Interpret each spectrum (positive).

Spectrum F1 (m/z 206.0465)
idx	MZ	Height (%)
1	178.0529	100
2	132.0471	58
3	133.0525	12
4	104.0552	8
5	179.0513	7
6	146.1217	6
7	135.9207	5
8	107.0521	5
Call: Ion formula probably C10H8NO4+. A better scan would help confirm this. Observed at 0.9 min.

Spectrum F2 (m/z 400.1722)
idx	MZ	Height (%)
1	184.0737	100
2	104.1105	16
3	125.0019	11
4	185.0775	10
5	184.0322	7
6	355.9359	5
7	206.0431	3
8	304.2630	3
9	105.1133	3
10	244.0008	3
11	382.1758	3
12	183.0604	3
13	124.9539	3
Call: Ion formula probably C15H31NO9P+. Confidence 0.58. Observed at 0.9 min.
Assigned peaks: 184.0737 C5H15NO4P+; 125.0019 C2H6O4P+

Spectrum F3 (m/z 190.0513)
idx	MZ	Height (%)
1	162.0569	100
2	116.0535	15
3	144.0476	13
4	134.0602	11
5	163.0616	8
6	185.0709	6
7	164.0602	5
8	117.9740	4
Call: Tentatively Kynurenic acid, O=C(O)c1cc(=O)c2ccccc2[nH]1 (C10H7NO3, [M+H]+). A better scan would help confirm this. Confidence 0.60. Observed at 1.1 min.
Assigned peaks: 162.0569 C9H8NO2+ loss of CO; 134.0602 C8H8NO+ loss of C2O2
Ranked candidates for C10H7NO3 [M+H]+: Kynurenic acid, O=C(O)c1cc(=O)c2ccccc2[nH]1 0.60; 8-hydroxy-2-quinolinecarboxylic acid, O=C(O)c1ccc2cccc(O)c2n1 0.04; other 0.36

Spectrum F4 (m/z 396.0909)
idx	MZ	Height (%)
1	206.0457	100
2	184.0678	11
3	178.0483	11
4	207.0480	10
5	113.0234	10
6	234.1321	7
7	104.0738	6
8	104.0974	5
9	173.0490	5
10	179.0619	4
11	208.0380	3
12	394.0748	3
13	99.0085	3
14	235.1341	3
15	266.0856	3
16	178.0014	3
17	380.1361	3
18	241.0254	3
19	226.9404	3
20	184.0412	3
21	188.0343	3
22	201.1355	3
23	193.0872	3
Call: Candidate ion formulas, none certain: C18H17ClF2N3O3+ (89% of fragment height). Observed at 2.2 min.

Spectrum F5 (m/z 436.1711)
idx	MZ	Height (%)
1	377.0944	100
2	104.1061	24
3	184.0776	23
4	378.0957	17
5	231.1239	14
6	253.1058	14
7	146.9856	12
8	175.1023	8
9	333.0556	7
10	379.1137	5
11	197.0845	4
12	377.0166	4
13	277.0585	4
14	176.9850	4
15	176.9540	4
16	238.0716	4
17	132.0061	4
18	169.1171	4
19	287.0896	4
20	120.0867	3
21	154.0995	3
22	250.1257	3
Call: A weak lead: LPC 8:1;O2, C16H32NO9P, [M+Na]+. This ion alone may not settle the call. Confidence 0.59. Observed at 2.5 min.
Assigned peaks: 379.1137 C13H25NaO9P+ loss of C3H7N; 377.0944 C13H23NaO9P+ loss of C3H9N; 184.0776 C12H10NO+; 146.9856 C4H4O4P+; 104.1061 C5H14NO+

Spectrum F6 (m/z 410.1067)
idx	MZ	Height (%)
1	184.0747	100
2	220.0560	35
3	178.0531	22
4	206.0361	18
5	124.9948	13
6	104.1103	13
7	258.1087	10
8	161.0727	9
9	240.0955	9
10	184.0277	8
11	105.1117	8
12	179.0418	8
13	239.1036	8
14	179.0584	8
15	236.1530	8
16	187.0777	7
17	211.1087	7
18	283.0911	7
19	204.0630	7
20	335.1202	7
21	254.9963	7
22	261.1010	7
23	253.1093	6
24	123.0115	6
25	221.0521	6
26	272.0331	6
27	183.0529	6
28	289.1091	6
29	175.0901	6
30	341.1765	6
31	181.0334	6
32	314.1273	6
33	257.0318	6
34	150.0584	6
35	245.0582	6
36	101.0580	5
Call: No confident match or formula. Observed at 3.1 min.

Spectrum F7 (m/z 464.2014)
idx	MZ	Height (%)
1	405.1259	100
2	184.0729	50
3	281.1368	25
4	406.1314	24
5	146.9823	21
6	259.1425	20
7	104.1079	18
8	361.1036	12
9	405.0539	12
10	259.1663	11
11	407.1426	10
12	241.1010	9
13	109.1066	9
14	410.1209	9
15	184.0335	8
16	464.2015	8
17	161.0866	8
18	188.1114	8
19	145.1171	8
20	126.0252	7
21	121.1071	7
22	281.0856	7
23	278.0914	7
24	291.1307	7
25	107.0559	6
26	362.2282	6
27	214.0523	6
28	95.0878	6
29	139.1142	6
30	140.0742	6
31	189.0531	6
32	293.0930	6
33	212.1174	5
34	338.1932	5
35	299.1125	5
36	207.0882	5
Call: Ion formula probably C18H36NNaO9P+. Confidence 0.59. Observed at 3.3 min.
Assigned peaks: 464.2015 precursor; 407.1426 C15H29NaO9P+ loss of C3H7N; 405.1259 C15H27NaO9P+ loss of C3H9N; 361.1036 C13H23NaO8P+; 338.1932 C16H29NNaO5+; 293.0930 C15H18O4P+; 214.0523 C12H8NO3+; 207.0882 C8H15O6+; 146.9823 C2H5NaO4P+; 139.1142 C9H15O+; 104.1079 C5H14NO+

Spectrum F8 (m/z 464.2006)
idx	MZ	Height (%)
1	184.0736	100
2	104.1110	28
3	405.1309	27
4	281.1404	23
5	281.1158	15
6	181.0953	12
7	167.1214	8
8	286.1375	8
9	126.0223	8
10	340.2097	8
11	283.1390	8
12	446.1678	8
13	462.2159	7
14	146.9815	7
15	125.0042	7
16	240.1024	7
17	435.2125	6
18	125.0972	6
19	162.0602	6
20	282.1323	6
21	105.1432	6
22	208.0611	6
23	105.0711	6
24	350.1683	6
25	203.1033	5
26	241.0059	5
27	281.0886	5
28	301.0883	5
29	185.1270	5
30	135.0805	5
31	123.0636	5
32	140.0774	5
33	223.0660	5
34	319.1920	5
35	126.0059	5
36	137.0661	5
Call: The ion is C18H36NNaO9P+. Likely class: Glycerophospholipids. A better scan would help confirm this. Confidence 0.96. Observed at 3.4 min.
Assigned peaks: 405.1309 C15H27NaO9P+ loss of C3H9N; 350.1683 C13H30NNaO6P+; 340.2097 C16H31NNaO5+; 282.1323 C12H21NNaO5+; 281.1404 C15H21O5+; 146.9815 C2H5NaO4P+; 135.0805 C9H11O+; 125.0972 C8H13O+; 105.0711 C8H9+

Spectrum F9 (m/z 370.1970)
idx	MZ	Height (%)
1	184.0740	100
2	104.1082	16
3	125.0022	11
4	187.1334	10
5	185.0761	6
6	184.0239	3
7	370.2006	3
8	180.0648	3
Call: Likely the lipid LPC 7:0 (C15H32NO7P, [M+H]+). Confidence 0.80. Observed at 3.4 min.
Assigned peaks: 370.2006 precursor; 187.1334 C10H19O3+; 184.0740 C5H15NO4P+; 104.1082 C5H14NO+

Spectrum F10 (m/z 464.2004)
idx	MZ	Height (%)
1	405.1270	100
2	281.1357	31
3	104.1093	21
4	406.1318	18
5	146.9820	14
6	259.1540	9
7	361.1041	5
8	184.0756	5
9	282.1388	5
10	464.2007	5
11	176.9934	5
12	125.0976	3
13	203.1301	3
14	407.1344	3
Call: A weak lead: LPC 10:1;O2, C18H36NO9P, [M+Na]+. Confidence 0.93. Observed at 3.4 min.
Assigned peaks: 464.2007 precursor; 405.1270 C15H27NaO9P+ loss of C3H9N; 361.1041 C13H23NaO8P+; 281.1357 C13H22NaO5+; 176.9934 C3H7NaO5P+; 146.9820 C2H5NaO4P+

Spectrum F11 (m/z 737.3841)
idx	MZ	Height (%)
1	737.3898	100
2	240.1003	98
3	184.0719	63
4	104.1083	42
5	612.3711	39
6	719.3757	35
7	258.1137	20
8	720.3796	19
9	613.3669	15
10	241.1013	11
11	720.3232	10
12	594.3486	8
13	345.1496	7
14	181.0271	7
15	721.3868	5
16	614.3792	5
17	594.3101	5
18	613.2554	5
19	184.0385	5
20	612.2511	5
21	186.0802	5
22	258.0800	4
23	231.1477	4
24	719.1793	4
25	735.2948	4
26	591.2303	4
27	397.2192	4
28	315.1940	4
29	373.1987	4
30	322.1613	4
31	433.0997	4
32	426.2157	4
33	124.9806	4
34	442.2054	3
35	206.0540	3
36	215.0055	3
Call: Losses from the precursor: H2O to 719.3757. Low-mass fragments fit 104.1083 C5H14NO+. Possible markers: 104.1083 (choline). Candidate ion formulas, none certain: C37H57N2O13+ (93% of fragment height). Observed at 3.5 min.

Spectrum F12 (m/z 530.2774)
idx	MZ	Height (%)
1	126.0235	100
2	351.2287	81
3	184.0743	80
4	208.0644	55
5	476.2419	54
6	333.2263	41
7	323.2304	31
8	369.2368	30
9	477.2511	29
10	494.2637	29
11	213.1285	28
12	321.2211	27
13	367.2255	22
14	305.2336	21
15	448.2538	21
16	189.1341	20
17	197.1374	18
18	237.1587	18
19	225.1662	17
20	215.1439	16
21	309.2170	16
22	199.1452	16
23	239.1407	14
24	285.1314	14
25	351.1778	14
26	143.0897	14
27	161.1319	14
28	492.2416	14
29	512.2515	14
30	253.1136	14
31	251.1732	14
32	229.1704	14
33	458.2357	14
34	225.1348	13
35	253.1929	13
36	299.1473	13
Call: Losses from the precursor: 2 H2O to 494.2637. Candidate ion formulas, none certain: C26H44NO8S+ (96% of fragment height). Observed at 3.6 min.

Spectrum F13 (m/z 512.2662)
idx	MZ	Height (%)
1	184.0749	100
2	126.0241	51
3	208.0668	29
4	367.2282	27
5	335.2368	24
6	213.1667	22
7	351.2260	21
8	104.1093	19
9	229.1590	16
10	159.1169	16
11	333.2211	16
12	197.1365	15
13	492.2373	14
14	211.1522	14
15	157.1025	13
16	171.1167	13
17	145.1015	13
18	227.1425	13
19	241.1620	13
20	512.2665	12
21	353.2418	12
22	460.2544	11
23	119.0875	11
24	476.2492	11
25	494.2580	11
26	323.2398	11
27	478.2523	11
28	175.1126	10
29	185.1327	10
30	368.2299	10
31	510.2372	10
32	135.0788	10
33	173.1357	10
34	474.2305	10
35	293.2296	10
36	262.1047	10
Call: Losses from the precursor: H2O to 494.2580, 2 H2O to 476.2492. Candidate ion formulas, none certain: C26H42NO7S+ (91% of fragment height). The first would be C26H41NO7S as [M+H]+. Under C26H42NO7S+: assigned ions: 494.2580 C26H40NO6S+, 476.2492 C26H38NO5S+, 335.2368 C24H31O+, 333.2211 C24H29O+, 229.1590 C16H21O+, 227.1425 C16H19O+, 211.1522 C13H23S+, 208.0668 C7H14NO4S+, 197.1365 C12H21S+, 185.1327 C14H17+, 184.0749 C12H10NO+, 175.1126 C12H15O+, 173.1357 C10H21S+, 171.1167 C13H15+, 159.1169 C12H15+, 157.1025 C12H13+, 145.1015 C11H13+, 126.0241 C2H8NO3S+, 119.0875 C9H11+. Observed at 3.8 min.

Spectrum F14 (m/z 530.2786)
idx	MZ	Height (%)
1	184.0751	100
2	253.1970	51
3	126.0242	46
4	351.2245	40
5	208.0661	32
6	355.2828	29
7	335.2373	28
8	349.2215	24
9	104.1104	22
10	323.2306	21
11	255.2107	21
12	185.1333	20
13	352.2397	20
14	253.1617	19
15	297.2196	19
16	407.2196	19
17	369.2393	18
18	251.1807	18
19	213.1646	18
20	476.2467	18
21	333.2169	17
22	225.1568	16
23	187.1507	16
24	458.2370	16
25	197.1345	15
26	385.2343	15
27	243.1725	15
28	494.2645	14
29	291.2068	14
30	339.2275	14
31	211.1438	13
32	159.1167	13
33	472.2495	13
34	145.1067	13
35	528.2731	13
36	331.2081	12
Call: Losses from the precursor: 2 H2O to 494.2645, 3 H2O to 476.2467. Candidate ion formulas, none certain: C26H44NO8S+ (91% of fragment height). Observed at 3.8 min.

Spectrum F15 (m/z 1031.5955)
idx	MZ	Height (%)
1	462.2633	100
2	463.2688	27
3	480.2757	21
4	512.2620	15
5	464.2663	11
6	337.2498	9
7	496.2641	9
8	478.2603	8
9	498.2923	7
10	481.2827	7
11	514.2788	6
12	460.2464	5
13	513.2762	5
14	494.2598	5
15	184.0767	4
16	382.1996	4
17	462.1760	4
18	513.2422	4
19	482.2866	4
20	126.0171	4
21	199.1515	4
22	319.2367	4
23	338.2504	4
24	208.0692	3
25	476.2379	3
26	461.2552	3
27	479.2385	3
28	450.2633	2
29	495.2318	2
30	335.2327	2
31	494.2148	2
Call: Ion formula probably C52H91N2O14S2+. A better scan would help confirm this. Confidence 0.88. Observed at 3.9 min.
Assigned peaks: 462.2633 C29H36NO4+; 184.0767 C12H10NO+

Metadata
Source given for the study: animalia
Acquired on: maXis
Preparation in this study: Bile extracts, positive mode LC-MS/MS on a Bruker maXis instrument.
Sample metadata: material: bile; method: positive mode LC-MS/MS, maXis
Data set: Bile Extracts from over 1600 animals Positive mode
Tags: Bile Acids, Animals, Bile Salts
